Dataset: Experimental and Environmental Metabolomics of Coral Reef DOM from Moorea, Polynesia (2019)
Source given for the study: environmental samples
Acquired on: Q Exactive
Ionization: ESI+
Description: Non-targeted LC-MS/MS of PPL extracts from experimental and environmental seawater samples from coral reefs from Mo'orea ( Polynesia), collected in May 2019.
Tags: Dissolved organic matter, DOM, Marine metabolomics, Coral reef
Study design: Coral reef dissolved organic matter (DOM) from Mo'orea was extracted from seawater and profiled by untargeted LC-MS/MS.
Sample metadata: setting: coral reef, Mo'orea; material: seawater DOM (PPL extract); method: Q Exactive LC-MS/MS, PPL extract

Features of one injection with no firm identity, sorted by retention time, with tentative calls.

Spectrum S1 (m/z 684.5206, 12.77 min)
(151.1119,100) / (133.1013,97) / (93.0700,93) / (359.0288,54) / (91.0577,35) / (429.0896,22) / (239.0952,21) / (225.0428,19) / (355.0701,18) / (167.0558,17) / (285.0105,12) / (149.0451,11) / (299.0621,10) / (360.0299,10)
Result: Tentative composition C42H70NO6+. Estimated probability 0.56.
Fragment ions: 93.0700 C7H9+ | 133.1013 C10H13+ | 149.0451 C5H9O5+ | 151.1119 C10H15O+ | 167.0558 C5H11O6+ | 225.0428 C13H7NO3+• | 239.0952 C15H13NO2+•

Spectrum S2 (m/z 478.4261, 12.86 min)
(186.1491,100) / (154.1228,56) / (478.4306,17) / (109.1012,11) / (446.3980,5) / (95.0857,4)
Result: Likely formula C30H55NO3 ([M+H]+, ion C30H56NO3+). Estimated probability 0.88.
Fragment ions: 95.0857 C7H11+ | 109.1012 C8H13+ | 154.1228 C9H16NO+ | 186.1491 C10H20NO2+ | 478.4306 C30H56NO3+ (precursor)
Candidates for C30H55NO3 [M+H]+, with the chance of each: CCCCCCCCC=CCCCCCCCCCC(=O)NCC1(CC(=O)OC)CCCCC1 (in silico): 0.14 | other: 0.86

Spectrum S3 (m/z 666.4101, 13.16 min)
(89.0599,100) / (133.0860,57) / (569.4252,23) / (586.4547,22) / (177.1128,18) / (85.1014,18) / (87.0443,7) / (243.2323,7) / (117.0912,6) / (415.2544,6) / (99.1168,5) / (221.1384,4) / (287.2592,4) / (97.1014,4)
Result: Likely formula C29H60O13S ([M+NH4]+, ion C29H64NO13S+). Likely class: Organic sulfuric acids and derivatives. Estimated probability 0.80.
Fragment ions: 85.1014 C6H13+ | 87.0443 C4H7O2+ | 89.0599 C4H9O2+ | 97.1014 C7H13+ | 99.1168 C7H15+ | 117.0912 C6H13O2+ | 133.0860 C6H13O3+ | 177.1128 C8H17O4+ | 221.1384 C10H21O5+ | 243.2323 C15H31O2+ | 287.2592 C17H35O3+ | 415.2544 C18H39O10+ | 569.4252 C29H61O10+ (loss of H3NO3S)
Candidates for C29H60O13S [M+NH4]+, with the chance of each: CCCCCCCCCCCOCCOCCOCCOCCOCCOCCOCCOCCOCCOS(=O)(=O)O (in silico): 0.15 | other: 0.85

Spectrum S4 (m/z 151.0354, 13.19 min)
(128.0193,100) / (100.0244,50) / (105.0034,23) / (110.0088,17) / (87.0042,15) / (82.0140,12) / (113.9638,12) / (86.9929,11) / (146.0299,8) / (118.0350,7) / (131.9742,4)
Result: Likely magnesium adduct ion: MgC5H7N2O2+. Estimated probability 0.79.
